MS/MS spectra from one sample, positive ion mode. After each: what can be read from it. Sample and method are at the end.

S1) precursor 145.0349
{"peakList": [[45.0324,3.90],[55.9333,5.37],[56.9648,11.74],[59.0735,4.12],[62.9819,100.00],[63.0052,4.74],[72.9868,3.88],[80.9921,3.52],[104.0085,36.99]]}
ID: Reads as inorganic or metal-containing ion. This scan alone may not settle the call. RT 4.0 min.

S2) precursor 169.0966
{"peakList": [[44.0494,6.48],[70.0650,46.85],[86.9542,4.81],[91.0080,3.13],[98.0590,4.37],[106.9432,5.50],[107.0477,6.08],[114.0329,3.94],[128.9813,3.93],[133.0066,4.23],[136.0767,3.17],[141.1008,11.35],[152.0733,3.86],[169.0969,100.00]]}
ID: Ion C8H13N2O2+, likely [M+H]+ of C8H12N2O2; structure open. RT 2.5 min.
Peak assignments: m/z 169.0969 C8H13N2O2+ (precursor) | m/z 98.0590 C5H8NO+ (loss of C3H5NO) | m/z 70.0650 C4H8N+ (loss of C4H5NO2) | m/z 44.0494 C2H6N+
Ranked candidates for C8H12N2O2 [M+H]+: Cyclo(-Ala-Pro), CC1N=C(O)C2CCCN2C1=O: 0.31 | other: 0.69

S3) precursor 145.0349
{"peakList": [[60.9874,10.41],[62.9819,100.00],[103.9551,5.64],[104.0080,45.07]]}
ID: Reads as inorganic or metal-containing ion. This scan alone may not settle the call. RT 3.2 min.

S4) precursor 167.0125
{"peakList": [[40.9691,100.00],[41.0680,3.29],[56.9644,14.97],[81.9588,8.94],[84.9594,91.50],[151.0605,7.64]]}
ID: Reads as inorganic or metal-containing ion. RT 2.9 min.

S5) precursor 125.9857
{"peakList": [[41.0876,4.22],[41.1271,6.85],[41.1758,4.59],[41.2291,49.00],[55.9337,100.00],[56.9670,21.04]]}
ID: Reads as inorganic or metal-containing ion. This scan alone may not settle the call. RT 3.5 min.

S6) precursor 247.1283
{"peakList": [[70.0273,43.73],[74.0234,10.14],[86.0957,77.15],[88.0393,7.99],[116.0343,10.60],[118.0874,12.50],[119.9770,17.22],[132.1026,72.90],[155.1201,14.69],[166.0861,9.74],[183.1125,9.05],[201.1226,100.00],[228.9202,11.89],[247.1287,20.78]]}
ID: Ion C10H19N2O5+, likely [M+H]+ of C10H18N2O5; structure open. This scan alone may not settle the call. RT 2.6 min.
Peak assignments: m/z 247.1287 C10H19N2O5+ (precursor) | m/z 201.1226 C9H17N2O3+ (loss of CH2O2) | m/z 183.1125 C9H15N2O2+ (loss of CH2O2 + H2O) | m/z 166.0861 C9H12NO2+ (loss of CH7NO3) | m/z 116.0343 C4H6NO3+ | m/z 88.0393 C3H6NO2+ | m/z 86.0957 C5H12N+ | m/z 74.0234 C2H4NO2+
Ranked candidates for C10H18N2O5 [M+H]+: beta-Aspartylleucine, CC(C)CC(NC(=O)CC(N)C(=O)O)C(=O)O: 0.32 | other: 0.68

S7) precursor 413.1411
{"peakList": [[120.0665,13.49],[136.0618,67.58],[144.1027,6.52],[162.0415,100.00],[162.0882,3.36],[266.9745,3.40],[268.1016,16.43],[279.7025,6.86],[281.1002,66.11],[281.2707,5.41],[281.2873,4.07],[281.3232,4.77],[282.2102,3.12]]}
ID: Likely N6-Threonylcarbamoyladenosine, CC(O)C(NC(=O)Nc1ncnc2c1ncn2C1OC(CO)C(O)C1O)C(=O)O (C15H20N6O8, [M+H]+). Class: Purine nucleosides. RT 2.6 min.
Peak assignments: m/z 268.1016 C9H18NO8+ | m/z 162.0415 C6H4N5O+ | m/z 136.0618 C5H6N5+ protonated adenine
Ranked candidates for C15H20N6O8 [M+H]+: N6-Threonylcarbamoyladenosine, CC(O)C(NC(=O)Nc1ncnc2c1ncn2C1OC(CO)C(O)C1O)C(=O)O: 0.74 | other: 0.26

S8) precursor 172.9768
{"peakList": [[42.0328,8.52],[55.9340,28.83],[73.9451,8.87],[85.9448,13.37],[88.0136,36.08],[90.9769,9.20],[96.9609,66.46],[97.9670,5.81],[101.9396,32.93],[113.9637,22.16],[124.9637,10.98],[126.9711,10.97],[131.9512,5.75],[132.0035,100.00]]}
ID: Reads as inorganic or metal-containing ion. RT 2.7 min.

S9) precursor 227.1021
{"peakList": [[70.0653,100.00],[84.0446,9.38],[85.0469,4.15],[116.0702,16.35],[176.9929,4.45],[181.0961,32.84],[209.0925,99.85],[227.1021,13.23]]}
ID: [M+H]+ of C10H14N2O4; a weak lead is Cyclo(Pro-Glu), O=C(O)CCC1NC(=O)C2CCCN2C1=O or something close to it. RT 2.5 min.
Peak assignments: m/z 227.1021 C10H15N2O4+ (precursor) | m/z 209.0925 C10H13N2O3+ (loss of H2O) | m/z 181.0961 C9H13N2O2+ (loss of CH2O2) | m/z 116.0702 C5H10NO2+ | m/z 84.0446 C4H6NO+ | m/z 70.0653 C4H8N+
Ranked candidates for C10H14N2O4 [M+H]+: Cyclo(Pro-Glu), O=C(O)CCC1NC(=O)C2CCCN2C1=O: 0.61 | CC(C(=O)O)N1CC(=O)N2CCCC2C1=O: 0.04 | other: 0.35

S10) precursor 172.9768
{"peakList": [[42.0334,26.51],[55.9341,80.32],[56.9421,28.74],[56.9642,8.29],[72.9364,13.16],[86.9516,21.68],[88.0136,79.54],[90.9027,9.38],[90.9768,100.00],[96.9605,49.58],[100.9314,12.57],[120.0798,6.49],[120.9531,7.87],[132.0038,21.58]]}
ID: Reads as inorganic or metal-containing ion. RT 3.9 min.

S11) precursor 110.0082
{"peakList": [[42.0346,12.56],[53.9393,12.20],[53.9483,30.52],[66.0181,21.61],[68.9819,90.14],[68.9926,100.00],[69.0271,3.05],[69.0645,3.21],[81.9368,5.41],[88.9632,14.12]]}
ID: Ion formula probably CH4NO5+. Much of the strong signal is not assigned to this ion. RT 4.1 min.

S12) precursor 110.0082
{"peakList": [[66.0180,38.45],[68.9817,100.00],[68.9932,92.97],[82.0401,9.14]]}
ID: Ion formula probably CH4NO5+. Much of the strong signal is not assigned to this ion. RT 3.2 min.

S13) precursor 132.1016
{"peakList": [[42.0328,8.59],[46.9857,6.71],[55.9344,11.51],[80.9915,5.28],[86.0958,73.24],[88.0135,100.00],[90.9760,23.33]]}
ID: Composition C6H14NO2+; not identified further. May be an in-source fragment. Much of the strong signal is not assigned to this ion. RT 3.6 min.

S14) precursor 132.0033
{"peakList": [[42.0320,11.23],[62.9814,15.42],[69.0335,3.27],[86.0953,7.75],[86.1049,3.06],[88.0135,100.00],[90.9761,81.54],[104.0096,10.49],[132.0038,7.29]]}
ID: Reads as salt cluster ion (C3H4NO2Na2+). This scan alone may not settle the call. RT 3.9 min.

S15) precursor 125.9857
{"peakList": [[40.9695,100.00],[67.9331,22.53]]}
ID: Reads as inorganic or metal-containing ion. RT 3.4 min.

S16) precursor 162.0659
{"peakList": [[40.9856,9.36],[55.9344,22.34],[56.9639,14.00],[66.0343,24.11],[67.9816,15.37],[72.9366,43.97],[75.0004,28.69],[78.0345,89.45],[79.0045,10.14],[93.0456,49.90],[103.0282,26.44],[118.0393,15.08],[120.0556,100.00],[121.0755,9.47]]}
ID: Ion C8H8N3O+, likely [M+H]+ of C8H7N3O; structure open. RT 2.7 min.
Peak assignments: m/z 120.0556 C6H6N3+ (loss of C2H2O) | m/z 118.0393 C6H4N3+ (loss of C2H4O) | m/z 79.0045 C4HNO+• | m/z 78.0345 C5H4N+ (loss of C3H4N2O) | m/z 66.0343 C4H4N+ (loss of C4H4N2O)

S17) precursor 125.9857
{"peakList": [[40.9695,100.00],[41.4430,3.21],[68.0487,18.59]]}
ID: Reads as inorganic or metal-containing ion. This scan alone may not settle the call. RT 4.2 min.

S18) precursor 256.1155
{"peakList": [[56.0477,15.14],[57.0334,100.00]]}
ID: Ion C10H19NNaO5+, likely [M+Na]+ of C10H19NO5; structure open. Class: Carboxylic acids and derivatives. This ion alone may not settle the call. RT 3.6 min.
Peak assignments: m/z 57.0334 C3H5O+

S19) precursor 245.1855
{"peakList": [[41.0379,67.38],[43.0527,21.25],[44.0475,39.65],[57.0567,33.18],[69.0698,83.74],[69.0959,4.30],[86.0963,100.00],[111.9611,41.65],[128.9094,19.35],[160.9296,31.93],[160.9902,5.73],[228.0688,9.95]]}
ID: Composition C12H25N2O3+; not identified further. This scan alone may not settle the call. RT 3.4 min.
Peak assignments: m/z 86.0963 C5H12N+ | m/z 69.0698 C5H9+ | m/z 41.0379 C3H5+

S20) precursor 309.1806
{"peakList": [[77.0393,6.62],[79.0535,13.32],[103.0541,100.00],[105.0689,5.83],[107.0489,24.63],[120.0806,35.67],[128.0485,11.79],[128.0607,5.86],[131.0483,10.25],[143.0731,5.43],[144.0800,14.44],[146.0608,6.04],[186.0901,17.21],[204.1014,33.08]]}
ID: Ion formula probably C16H25N2O4+. RT 3.3 min.
Peak assignments: m/z 204.1014 C12H14NO2+ | m/z 144.0800 C10H10N+ | m/z 131.0483 C9H7O+ | m/z 128.0485 C9H6N+ | m/z 120.0806 C8H10N+ | m/z 107.0489 C7H7O+ | m/z 105.0689 C8H9+ | m/z 103.0541 C8H7+ | m/z 79.0535 C6H7+ | m/z 77.0393 C6H5+
Ranked candidates for C16H25N2O4 [M]+: C[N+](C)(C)CC(O)CC(=O)NC(Cc1ccccc1)C(=O)O (in silico): 0.22 | other: 0.78

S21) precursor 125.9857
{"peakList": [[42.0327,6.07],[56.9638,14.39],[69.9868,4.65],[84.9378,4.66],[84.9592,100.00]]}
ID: Reads as inorganic or metal-containing ion. RT 3.7 min.

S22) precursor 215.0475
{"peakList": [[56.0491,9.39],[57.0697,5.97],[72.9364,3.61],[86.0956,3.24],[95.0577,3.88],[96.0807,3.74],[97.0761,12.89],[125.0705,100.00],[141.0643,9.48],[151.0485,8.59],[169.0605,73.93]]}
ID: Ion formula probably C8H11N2O3S+. RT 2.8 min.
Peak assignments: m/z 169.0605 C7H9N2O3+ (loss of CH2S) | m/z 125.0705 C6H9N2O+ (loss of C2H2O2S) | m/z 97.0761 C5H9N2+ | m/z 57.0697 C4H9+ | m/z 56.0491 C3H6N+

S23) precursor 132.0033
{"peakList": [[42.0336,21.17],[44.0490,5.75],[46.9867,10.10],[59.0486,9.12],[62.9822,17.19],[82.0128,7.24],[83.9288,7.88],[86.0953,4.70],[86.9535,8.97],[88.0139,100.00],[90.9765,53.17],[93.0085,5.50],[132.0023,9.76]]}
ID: Reads as salt cluster ion (C3H4NO2Na2+). This scan alone may not settle the call. RT 2.9 min.

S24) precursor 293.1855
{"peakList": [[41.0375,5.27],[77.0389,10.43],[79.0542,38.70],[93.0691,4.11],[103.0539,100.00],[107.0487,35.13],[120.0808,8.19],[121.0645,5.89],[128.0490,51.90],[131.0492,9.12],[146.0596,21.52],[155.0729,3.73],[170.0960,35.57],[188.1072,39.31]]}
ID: Ion C16H25N2O3+, likely [M+H]+ of C16H24N2O3; structure open. RT 3.4 min.
Peak assignments: m/z 188.1072 C12H14NO+ | m/z 146.0596 C9H8NO+ | m/z 131.0492 C9H7O+ | m/z 128.0490 C9H6N+ | m/z 121.0645 C8H9O+ | m/z 120.0808 C8H10N+ | m/z 107.0487 C7H7O+ | m/z 103.0539 C8H7+ | m/z 93.0691 C7H9+ | m/z 79.0542 C6H7+ | m/z 77.0389 C6H5+ | m/z 41.0375 C3H5+
Ranked candidates for C16H24N2O3 [M+H]+: CC(C)NCCCC(=O)NC(Cc1ccccc1)C(=O)O: 0.49 | CC(C)NCCCC(=O)NCC(C(=O)O)c1ccccc1: 0.13 | other: 0.38

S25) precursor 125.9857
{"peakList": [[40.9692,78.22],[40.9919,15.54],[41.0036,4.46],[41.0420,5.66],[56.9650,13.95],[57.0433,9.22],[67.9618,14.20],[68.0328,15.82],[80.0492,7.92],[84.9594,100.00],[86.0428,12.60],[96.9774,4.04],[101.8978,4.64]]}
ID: Reads as inorganic or metal-containing ion. RT 3.0 min.

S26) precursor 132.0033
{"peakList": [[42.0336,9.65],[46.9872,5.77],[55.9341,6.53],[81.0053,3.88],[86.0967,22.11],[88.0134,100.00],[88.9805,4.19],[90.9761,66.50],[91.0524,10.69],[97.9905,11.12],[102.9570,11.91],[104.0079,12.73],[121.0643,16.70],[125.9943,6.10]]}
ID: Reads as salt cluster ion (C3H4NO2Na2+). This scan alone may not settle the call. RT 3.4 min.

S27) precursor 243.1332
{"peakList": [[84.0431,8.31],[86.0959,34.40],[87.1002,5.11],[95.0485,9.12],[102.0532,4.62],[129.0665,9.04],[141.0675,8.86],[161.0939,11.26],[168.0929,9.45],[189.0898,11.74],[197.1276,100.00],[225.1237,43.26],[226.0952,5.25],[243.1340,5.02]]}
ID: Ion C11H19N2O4+, likely [M+H]+ of C11H18N2O4; structure open. Class: Carboxylic acids and derivatives. RT 3.3 min.
Peak assignments: m/z 243.1340 C11H19N2O4+ (precursor) | m/z 225.1237 C11H17N2O3+ (loss of H2O) | m/z 197.1276 C10H17N2O2+ (loss of CH2O2) | m/z 129.0665 C5H9N2O2+ | m/z 95.0485 C6H7O+ | m/z 86.0959 C5H12N+
Ranked candidates for C11H18N2O4 [M+H]+: 3-(5-butan-2-yl-3,6-dioxopiperazin-2-yl)propanoic acid, CCC(C)C1NC(=O)C(CCC(=O)O)NC1=O: 0.07 | PyroglutamylIsoleucine, CCC(C)C(NC(=O)C1CCC(=O)N1)C(=O)O: 0.06 | Pyroglutamylleucine, CC(C)CC(NC(=O)C1CCC(=O)N1)C(=O)O: 0.05 | other: 0.82

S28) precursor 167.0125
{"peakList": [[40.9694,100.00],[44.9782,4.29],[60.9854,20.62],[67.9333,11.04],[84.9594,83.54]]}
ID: Reads as inorganic or metal-containing ion. RT 3.8 min.

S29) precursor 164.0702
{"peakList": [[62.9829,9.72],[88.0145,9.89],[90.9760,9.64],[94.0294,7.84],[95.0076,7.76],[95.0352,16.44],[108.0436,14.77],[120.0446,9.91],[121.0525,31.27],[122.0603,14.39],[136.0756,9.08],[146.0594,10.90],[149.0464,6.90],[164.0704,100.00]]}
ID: Ion C9H10NO2+, likely [M+H]+ of C9H9NO2; structure open. RT 3.9 min.
Peak assignments: m/z 164.0704 C9H10NO2+ (precursor) | m/z 149.0464 C8H7NO2+• | m/z 146.0594 C9H8NO+ (loss of H2O) | m/z 136.0756 C8H10NO+ (loss of CO) | m/z 122.0603 C7H8NO+ (loss of C2H2O) | m/z 121.0525 C7H7NO+• | m/z 120.0446 C7H6NO+ (loss of C2H4O) | m/z 108.0436 C6H6NO+ (loss of C3H4O) | m/z 94.0294 C5H4NO+ (loss of C4H6O)
Ranked candidates: 1,6,7,8-tetrahydroquinoline-2,5-dione, O=C1CCCc2[nH]c(=O)ccc21 as [M+H]+: 0.14 | Adrenalone, CNCC(=O)c1ccc(O)c(O)c1 as [M+H-H2O]+: 0.10 | 4-methoxy-6,7-dihydrocyclopenta[b]pyridin-5-one, COc1ccnc2c1C(=O)CC2 as [M+H]+: 0.10 | other: 0.66

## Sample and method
Organism or sample type: Aspergillus section Flavi
Acquired on: Agilent Quadrupole Time-of-Flight LC/MS
Study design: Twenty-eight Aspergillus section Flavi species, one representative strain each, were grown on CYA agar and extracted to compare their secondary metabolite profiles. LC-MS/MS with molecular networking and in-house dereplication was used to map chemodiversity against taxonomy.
Sample: material: agar culture plugs; time: 7 days; extract: isopropanol:ethyl acetate (1:3) with 1% formic acid; medium: Czapek yeast agar (CYA)
Title: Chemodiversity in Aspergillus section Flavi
